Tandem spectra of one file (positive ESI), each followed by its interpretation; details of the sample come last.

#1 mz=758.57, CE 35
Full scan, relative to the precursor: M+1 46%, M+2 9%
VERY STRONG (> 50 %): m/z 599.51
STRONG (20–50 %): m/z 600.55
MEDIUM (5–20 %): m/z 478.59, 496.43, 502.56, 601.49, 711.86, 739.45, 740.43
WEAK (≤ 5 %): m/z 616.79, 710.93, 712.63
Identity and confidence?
Ion formula probably C42H81NO8P+. The call may need more than this one scan. Observed at 36.4 min.

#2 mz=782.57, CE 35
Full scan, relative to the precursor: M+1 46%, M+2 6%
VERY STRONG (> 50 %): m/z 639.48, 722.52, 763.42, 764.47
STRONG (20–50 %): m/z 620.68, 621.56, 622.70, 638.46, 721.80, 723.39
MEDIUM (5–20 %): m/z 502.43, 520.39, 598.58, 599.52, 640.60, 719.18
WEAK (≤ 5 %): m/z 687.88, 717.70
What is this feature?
Ion formula probably C44H81NO8P+. The call may need more than this one scan. Observed at 36.4 min.

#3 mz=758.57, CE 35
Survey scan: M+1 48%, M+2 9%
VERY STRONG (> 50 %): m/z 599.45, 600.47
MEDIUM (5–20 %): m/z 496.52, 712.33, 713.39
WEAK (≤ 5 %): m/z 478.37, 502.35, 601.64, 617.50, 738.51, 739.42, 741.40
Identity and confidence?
Ion formula probably C42H81NO8P+. The call may need more than this one scan. Observed at 36.4 min.

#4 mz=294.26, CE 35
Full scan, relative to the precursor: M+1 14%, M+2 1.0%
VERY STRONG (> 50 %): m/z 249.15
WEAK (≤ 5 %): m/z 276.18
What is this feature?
Ion formula probably C15H36NO4+. The call may need more than this one scan. Observed at 36.5 min.

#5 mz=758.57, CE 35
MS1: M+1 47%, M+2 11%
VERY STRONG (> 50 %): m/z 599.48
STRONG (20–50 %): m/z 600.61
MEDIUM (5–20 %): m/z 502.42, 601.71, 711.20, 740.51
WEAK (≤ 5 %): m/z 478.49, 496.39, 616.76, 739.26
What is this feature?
Ion formula probably C42H81NO8P+. The call may need more than this one scan. Observed at 36.5 min.

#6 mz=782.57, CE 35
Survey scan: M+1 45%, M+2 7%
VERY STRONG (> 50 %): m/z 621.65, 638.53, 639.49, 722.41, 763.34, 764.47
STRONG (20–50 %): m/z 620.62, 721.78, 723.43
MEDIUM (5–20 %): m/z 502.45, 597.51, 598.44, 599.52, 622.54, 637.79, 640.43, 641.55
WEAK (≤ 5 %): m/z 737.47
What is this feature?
Ion formula probably C44H81NO8P+. The call may need more than this one scan. Observed at 36.4 min.

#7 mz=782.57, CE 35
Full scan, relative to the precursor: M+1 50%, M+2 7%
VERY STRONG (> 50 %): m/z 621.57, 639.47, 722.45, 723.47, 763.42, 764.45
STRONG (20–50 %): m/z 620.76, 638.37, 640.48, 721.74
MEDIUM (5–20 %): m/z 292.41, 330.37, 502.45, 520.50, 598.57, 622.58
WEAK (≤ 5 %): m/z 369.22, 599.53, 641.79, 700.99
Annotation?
Ion formula probably C44H81NO8P+. The call may need more than this one scan. Observed at 36.5 min.

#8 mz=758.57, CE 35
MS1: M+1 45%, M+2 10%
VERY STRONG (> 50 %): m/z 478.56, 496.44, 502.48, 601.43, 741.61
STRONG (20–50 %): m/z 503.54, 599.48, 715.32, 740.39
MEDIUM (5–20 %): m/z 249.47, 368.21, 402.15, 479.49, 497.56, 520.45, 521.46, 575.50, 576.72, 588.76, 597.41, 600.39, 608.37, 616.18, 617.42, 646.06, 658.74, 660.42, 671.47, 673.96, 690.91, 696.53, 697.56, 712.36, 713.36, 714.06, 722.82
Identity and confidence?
Ion formula probably C42H81NO8P+. The call may need more than this one scan. Observed at 36.5 min.

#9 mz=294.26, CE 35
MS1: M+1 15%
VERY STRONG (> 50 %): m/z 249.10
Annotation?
Ion formula probably C15H36NO4+. The call may need more than this one scan. Observed at 36.5 min.

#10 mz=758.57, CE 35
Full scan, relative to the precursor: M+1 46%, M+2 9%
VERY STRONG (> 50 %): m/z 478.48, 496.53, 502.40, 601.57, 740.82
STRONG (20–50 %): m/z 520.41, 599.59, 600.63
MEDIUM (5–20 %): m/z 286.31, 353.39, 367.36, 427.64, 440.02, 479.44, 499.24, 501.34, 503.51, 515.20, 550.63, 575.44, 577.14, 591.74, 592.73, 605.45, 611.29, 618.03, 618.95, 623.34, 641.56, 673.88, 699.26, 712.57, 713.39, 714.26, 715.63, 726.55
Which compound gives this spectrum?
Ion formula probably C42H81NO8P+. The call may need more than this one scan. Observed at 36.5 min.

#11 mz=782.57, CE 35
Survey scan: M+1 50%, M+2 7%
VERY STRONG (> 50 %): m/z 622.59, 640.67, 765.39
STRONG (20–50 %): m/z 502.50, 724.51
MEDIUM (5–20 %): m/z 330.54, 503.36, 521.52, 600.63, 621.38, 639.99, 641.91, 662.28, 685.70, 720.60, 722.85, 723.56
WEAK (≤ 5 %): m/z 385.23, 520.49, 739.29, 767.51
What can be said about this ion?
Ion formula probably C44H81NO8P+. The call may need more than this one scan. Observed at 36.5 min.

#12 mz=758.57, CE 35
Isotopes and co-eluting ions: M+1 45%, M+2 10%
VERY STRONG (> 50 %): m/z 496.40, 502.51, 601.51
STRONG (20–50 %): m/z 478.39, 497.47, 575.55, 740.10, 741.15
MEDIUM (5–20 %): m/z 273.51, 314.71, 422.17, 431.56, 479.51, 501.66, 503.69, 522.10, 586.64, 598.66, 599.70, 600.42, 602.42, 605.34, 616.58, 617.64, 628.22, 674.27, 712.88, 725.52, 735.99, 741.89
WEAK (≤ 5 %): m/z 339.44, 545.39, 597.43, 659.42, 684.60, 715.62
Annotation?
Ion formula probably C42H81NO8P+. The call may need more than this one scan. Observed at 36.4 min.

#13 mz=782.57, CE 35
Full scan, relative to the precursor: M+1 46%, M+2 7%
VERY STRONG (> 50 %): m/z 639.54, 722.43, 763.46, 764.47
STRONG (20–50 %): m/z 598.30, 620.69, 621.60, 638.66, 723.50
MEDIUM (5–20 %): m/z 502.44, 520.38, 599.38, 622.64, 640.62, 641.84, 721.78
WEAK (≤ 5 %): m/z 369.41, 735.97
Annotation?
Ion formula probably C44H81NO8P+. The call may need more than this one scan. Observed at 36.5 min.

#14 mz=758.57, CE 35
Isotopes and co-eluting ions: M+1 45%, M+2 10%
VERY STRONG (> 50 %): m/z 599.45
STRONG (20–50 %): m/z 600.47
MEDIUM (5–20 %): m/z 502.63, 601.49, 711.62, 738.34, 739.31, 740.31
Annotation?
Ion formula probably C42H81NO8P+. The call may need more than this one scan. Observed at 36.5 min.

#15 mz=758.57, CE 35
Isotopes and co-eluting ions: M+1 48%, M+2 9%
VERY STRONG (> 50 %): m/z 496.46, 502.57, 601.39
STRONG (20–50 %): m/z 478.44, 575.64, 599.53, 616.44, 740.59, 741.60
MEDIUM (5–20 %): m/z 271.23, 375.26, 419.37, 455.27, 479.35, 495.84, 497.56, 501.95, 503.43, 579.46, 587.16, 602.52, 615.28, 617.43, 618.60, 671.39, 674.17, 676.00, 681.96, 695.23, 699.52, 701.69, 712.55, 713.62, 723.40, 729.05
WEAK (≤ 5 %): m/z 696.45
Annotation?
Ion formula probably C42H81NO8P+. The call may need more than this one scan. Observed at 36.4 min.

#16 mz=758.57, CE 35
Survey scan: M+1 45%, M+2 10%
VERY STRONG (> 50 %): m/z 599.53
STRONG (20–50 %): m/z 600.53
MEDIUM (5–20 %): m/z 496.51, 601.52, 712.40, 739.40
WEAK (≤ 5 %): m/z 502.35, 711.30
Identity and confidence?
Ion formula probably C42H81NO8P+. The call may need more than this one scan. Observed at 36.4 min.

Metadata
Listed for the study as a whole: Medicago truncatula, blank sample
Instrument: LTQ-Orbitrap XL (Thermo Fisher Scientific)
This injection: cultivar: Jemalong A17; tissue: shoot; organism: Medicago truncatula; treatment: 13C-labeled
Title: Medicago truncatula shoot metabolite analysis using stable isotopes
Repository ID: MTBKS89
